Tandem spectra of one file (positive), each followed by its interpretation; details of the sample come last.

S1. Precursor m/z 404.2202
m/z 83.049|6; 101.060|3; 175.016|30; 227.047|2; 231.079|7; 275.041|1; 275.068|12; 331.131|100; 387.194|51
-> Reads as metal adduct ion. Elutes at 4.8 min.

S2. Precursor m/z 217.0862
m/z 80.948|5; 91.054|5 (C7H7+ (C6H6O3 lost)); 105.070|4 (C8H9+ (C5H4O3 lost)); 128.062|7 (C10H8+•); 129.070|11 (C10H9+ (C3H4O3 lost)); 131.049|5 (C9H7O+ (C4H6O2 lost)); 131.085|5 (C10H11+ (C3H2O3 lost)); 146.073|9 (C10H10O+•); 157.065|3 (C11H9O+ (C2H4O2 lost)); 158.073|8 (C11H10O+•); 159.044|13 (C10H7O2+ (C3H6O lost)); 161.095|6 (C11H13O+ (C2O2 lost)); 164.132|3; 173.096|3 (C12H13O+ (CO2 lost)); 174.068|37 (C11H10O2+•); 189.091|6 (C12H13O2+ (CO lost)); 206.058|67; 217.086|100 (C13H13O3+ (precursor))
-> Composition C13H13O3+; not identified further. Elutes at 3.5 min.

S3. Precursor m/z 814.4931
m/z 86.097|100 (C5H12N+); 185.165|16 (C10H21N2O+); 197.129|16 (C10H17N2O2+); 201.123|22 (C9H17N2O3+); 213.160|7 (C11H21N2O2+); 215.139|63 (C10H19N2O3+); 225.124|13 (C11H17N2O3+); 229.119|13; 243.134|80; 283.201|5; 310.214|5; 328.186|13; 338.207|25 (C17H28N3O4+); 356.219|31; 409.282|12 (C21H37N4O4+); 437.277|15; 455.287|9; 552.305|16
-> Tentatively CC(C)CC(NC(=O)C(CC(C)C)NC(=O)C(CC(=O)O)NC(=O)C(NC(=O)C(CC(C)C)NC(=O)C(CC(C)C)NC(=O)C(N)CCC(=O)O)C(C)C)C(=O)O or a related isomer (C38H67N7O12, [M+H]+). Class: Carboxylic acids and derivatives. Elutes at 4.2 min.
Structure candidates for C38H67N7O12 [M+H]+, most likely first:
- CC(C)CC(NC(=O)C(CC(C)C)NC(=O)C(CC(=O)O)NC(=O)C(NC(=O)C(CC(C)C)NC(=O)C(CC(C)C)NC(=O)C(N)CCC(=O)O)C(C)C)C(=O)O (41%)
- CC(C)CC(NC(=O)C(CC(=O)O)NC(=O)C(CC(C)C)NC(=O)C(NC(=O)C(CC(C)C)NC(=O)C(CC(C)C)NC(=O)C(N)CCC(=O)O)C(C)C)C(=O)O (4%)
- not listed (55%)

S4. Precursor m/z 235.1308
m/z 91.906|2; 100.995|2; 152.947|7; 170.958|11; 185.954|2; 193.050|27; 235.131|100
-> Composition C12H20NaO3+; not identified further. This ion alone may not settle the call. Elutes at 4.0 min.

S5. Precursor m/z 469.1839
m/z 107.086|2 (C8H11+); 133.065|34 (C9H9O+); 149.898|2; 319.115|12 (C15H20NaO6+ (C9H10O2 lost)); 347.112|2; 354.816|2; 422.170|3; 423.178|16 (C23H28NaO6+ (CH2O2 lost)); 439.172|2 (C23H28NaO7+ (CH2O lost)); 451.172|24 (C24H28NaO7+ (H2O lost)); 452.179|3; 469.184|100 (C24H30NaO8+ (precursor))
-> Tentative composition C24H30NaO8+. This scan alone may not settle the call. Elutes at 4.2 min.

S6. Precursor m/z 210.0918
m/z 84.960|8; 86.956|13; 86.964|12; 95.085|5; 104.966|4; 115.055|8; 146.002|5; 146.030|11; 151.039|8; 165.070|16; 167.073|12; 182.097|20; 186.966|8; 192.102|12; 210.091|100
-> Tentative composition C14H12NO+. Elutes at 3.2 min.

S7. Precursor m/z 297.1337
m/z 81.034|2; 83.049|1; 84.960|3; 105.070|2; 111.044|2; 123.080|2; 129.055|2; 133.065|100 (C9H9O+ (C6H12O5 lost)); 151.076|1; 158.928|1; 176.939|3; 204.934|4; 214.917|2; 222.944|2; 232.928|17; 250.939|14; 255.946|2; 297.133|1 (C15H21O6+ (precursor))
-> C15H21O6+; most likely C15H20O6 as [M+H]+. No structure assigned. Elutes at 4.6 min.

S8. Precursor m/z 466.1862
m/z 125.023|22 (C6H5O3+); 167.034|42 (C8H7O4+); 195.768|2; 212.108|2; 228.104|3; 240.103|2; 242.082|5 (C14H12NO3+); 256.097|15 (C15H14NO3+); 284.092|83 (C16H14NO4+ (C10H14O3 lost)); 284.128|15 (C17H18NO3+ (C9H10O4 lost)); 286.108|7 (C16H16NO4+ (C10H12O3 lost)); 296.092|2; 300.159|20 (C18H22NO3+ (C8H6O4 lost)); 310.109|2; 312.087|3; 326.139|100 (C19H20NO4+ (C7H8O3 lost)); 392.019|2; 424.176|19 (C24H26NO6+ (C2H2O lost))
-> C26H28NO7+; most likely C26H27NO7 as [M+H]+. No structure assigned. Elutes at 3.7 min.

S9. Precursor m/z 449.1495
m/z 83.049|24 (C5H7O+); 98.985|1; 141.070|2; 147.117|3; 151.016|3; 159.081|1; 163.016|3; 175.016|3; 181.027|2; 227.047|2; 239.048|2; 260.993|6 (C5H11O8P2+ (C14H20 lost)); 337.024|87 (C11H15O8P2+ (C8H16 lost)); 393.087|100 (C15H23O8P2+ (C4H8 lost)); 449.150|9 (C19H31O8P2+ (precursor))
-> [M+H]+ of C19H30O8P2; best candidate, uncertain: CC(C)(C)c1ccc(OP2(=O)OCC3(COP(=O)(O)OC3)CO2)c(C(C)(C)C)c1. Elutes at 4.1 min.
Structure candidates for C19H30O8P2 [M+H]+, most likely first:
- CC(C)(C)c1ccc(OP2(=O)OCC3(COP(=O)(O)OC3)CO2)c(C(C)(C)C)c1 (51%)
- not listed (49%)

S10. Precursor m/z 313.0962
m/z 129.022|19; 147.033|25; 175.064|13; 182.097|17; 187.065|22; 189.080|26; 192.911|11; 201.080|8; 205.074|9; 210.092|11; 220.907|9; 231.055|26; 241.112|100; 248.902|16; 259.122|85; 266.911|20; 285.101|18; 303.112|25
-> Reads as calcium adduct ion (CaC14H20NO3Na+). Elutes at 3.3 min.

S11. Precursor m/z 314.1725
m/z 91.904|2; 128.060|1; 167.885|1; 202.210|1; 222.912|1; 251.747|1; 284.162|14 (C16H23NNaO2+ (CH2O lost)); 296.162|81 (C17H23NNaO2+ (H2O lost)); 314.173|100 (C17H25NNaO3+ (precursor))
-> Tentative composition C17H25NNaO3+. Elutes at 3.7 min.

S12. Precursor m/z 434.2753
m/z 81.070|12 (C6H9+); 95.086|11 (C7H11+); 104.034|27 (C3H6NO3+); 125.024|10 (C6H5O3+); 129.018|10 (C5H5O4+); 130.050|10 (C5H8NO3+); 134.045|55 (C4H8NO4+); 176.056|100 (C6H10NO5+); 177.055|13 (C10H9O3+); 200.056|10 (C8H10NO5+); 218.066|46 (C8H12NO6+); 276.232|18 (C18H30NO+ (C3H10O7 lost)); 292.227|11 (C18H30NO2+ (C3H10O6 lost)); 303.196|60 (C19H27O3+ (C2H13NO5 lost)); 321.206|19 (C19H29O4+ (C2H11NO4 lost)); 374.255|13 (C19H36NO6+ (C2H4O2 lost)); 380.243|27 (C21H34NO5+ (3 H2O lost)); 398.254|19 (C21H36NO6+ (2 H2O lost))
-> C21H40NO8+; most likely C21H39NO8 as [M+H]+. No structure assigned. Elutes at 4.3 min.

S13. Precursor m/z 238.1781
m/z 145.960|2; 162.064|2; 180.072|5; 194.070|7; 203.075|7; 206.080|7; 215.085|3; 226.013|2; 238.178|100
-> Composition C12H25NNaO2+; not identified further. This ion alone may not settle the call. Elutes at 3.4 min.

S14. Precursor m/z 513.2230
m/z 117.070|24 (C9H9+); 118.065|72 (C8H8N+); 120.081|15 (C8H10N+); 141.070|15 (C11H9+); 156.081|48 (C11H10N+); 158.097|70 (C11H12N+); 159.081|11 (C11H11O+); 160.076|13 (C10H10NO+); 164.071|18 (C9H10NO2+); 174.092|16 (C11H12NO+); 184.076|9 (C12H10NO+); 185.059|16 (C12H9O2+); 188.071|100 (C11H10NO2+); 202.086|61 (C12H12NO2+); 203.071|78 (C12H11O3+); 206.081|43 (C11H12NO3+); 407.161|32 (C23H23N2O5+ (C4H10O3 lost)); 425.172|17 (C23H25N2O6+ (C4H8O2 lost))
-> Tentative composition C27H33N2O8+. Elutes at 3.2 min.

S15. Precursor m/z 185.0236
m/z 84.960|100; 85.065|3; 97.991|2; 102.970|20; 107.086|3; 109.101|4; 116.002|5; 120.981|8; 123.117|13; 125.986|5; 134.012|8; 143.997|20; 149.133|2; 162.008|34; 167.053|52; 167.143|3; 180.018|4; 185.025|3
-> Reads as calcium adduct ion (CaC5H9N2O3+). Elutes at 3.6 min.

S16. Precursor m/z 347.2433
m/z 80.948|17; 81.070|12 (C6H9+); 87.044|8 (C4H7O2+); 93.070|13 (C7H9+); 97.065|9 (C6H9O+); 99.044|29 (C5H7O2+); 101.060|10 (C5H9O2+); 109.101|22 (C8H13+); 121.101|15 (C9H13+); 137.096|15 (C9H13O+); 139.112|100 (C9H15O+); 155.107|11 (C9H15O2+ (C9H20O4 lost)); 157.123|79 (C9H17O2+ (C9H18O4 lost)); 173.117|14 (C9H17O3+ (C9H18O3 lost)); 213.185|12 (C13H25O2+ (C5H10O4 lost)); 225.149|43; 231.196|37 (C13H27O3+ (C5H8O3 lost)); 273.171|18 (C14H25O5+ (C4H10O lost))
-> C18H35O6+; most likely C18H34O6 as [M+H]+. No structure assigned. Elutes at 4.7 min.

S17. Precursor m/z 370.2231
m/z 85.065|5 (C5H9O+); 122.060|7 (C7H8NO+); 162.115|4; 176.071|4 (C10H10NO2+ (C9H22O4 lost)); 176.107|4 (C11H14NO+ (C8H18O5 lost)); 178.122|29 (C11H16NO+ (C8H16O5 lost)); 190.125|4; 199.043|3; 212.093|4; 213.088|4; 232.134|11; 239.161|3; 250.145|9 (C14H20NO3+ (C5H12O3 lost)); 268.154|21 (C14H22NO4+ (C5H10O2 lost)); 286.165|7 (C14H24NO5+ (C5H8O lost)); 334.204|4; 352.212|9 (C19H30NO5+ (H2O lost)); 370.221|100 (C19H32NO6+ (precursor))
-> C19H32NO6+; most likely C19H31NO6 as [M+H]+. No structure assigned. Elutes at 3.2 min.

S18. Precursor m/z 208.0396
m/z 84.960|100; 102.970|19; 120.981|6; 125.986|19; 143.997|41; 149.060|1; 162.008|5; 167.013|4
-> Reads as calcium adduct ion (CaC7H10N3O2+). Elutes at 3.7 min.

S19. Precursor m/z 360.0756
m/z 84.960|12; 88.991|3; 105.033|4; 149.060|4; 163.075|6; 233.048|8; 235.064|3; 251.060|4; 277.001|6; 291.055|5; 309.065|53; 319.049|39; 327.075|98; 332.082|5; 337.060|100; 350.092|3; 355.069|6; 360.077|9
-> Reads as metal adduct ion. Elutes at 3.6 min.

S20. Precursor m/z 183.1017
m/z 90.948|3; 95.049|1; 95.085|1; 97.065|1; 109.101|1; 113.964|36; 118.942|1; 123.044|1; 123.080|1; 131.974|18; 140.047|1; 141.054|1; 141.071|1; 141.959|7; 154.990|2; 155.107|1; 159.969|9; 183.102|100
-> Reads as inorganic or metal-containing ion. Elutes at 3.6 min.

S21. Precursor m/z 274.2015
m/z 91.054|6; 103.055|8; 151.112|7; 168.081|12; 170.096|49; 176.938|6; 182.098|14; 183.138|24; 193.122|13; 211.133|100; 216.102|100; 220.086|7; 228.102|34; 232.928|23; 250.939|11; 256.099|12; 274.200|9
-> C14H28NO4+; most likely C14H24O4 as [M+NH4]+. No structure assigned. Much of the strong signal is not assigned to this ion. Elutes at 3.3 min.

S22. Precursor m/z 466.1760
m/z 83.049|7 (C5H7O+); 163.016|2; 175.016|1; 260.993|1; 337.024|54 (C11H15O8P2+ (C8H19N lost)); 393.087|100 (C15H23O8P2+ (C4H11N lost)); 449.149|20 (C19H31O8P2+ (NH3 lost))
-> Tentative composition C19H34NO8P2+. This ion alone may not settle the call. Elutes at 4.1 min.

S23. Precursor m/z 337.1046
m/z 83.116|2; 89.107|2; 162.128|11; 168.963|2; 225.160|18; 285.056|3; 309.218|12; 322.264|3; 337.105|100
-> Low-mass fragments fit 162.128 C11H16N+, 89.107 C4H13N2+. Elutes at 3.4 min.

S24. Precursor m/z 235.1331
m/z 170.958|1; 177.091|1 (C11H13O2+ (C3H6O lost)); 178.099|1; 193.050|16; 193.122|1 (C12H17O2+ (C2H2O lost)); 205.086|1 (C12H13O3+ (C2H6 lost)); 206.094|11 (C12H14O3+•); 207.102|10 (C12H15O3+ (C2H4 lost)); 235.133|100 (C14H19O3+ (precursor))
-> C14H19O3+; most likely C14H18O3 as [M+H]+. No structure assigned. Elutes at 3.6 min.
Structure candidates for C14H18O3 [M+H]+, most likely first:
- Dihydrospiciferone A, CCC1(C)C(=O)CCc2c1oc(C)c(C)c2=O (43%)
- precocene III, CCOc1cc2c(cc1OC)C=CC(C)(C)O2 (22%)
- not listed (35%)

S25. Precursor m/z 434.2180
m/z 123.044|2; 141.055|4; 165.055|16 (C9H9O3+); 176.056|1; 181.086|2; 183.065|5 (C9H11O4+); 207.102|100 (C12H15O3+); 209.081|1; 249.112|66 (C14H17O4+ (C9H15NO3 lost)); 347.148|4; 389.160|4; 416.264|1
-> C23H32NO7+; most likely C23H28O7 as [M+NH4]+. No structure assigned. Elutes at 4.1 min.

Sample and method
Source: Bacillus subtilis
Mass spectrometer: Q Exactive
Project: Bacillus-Fungus interaction IV
MassIVE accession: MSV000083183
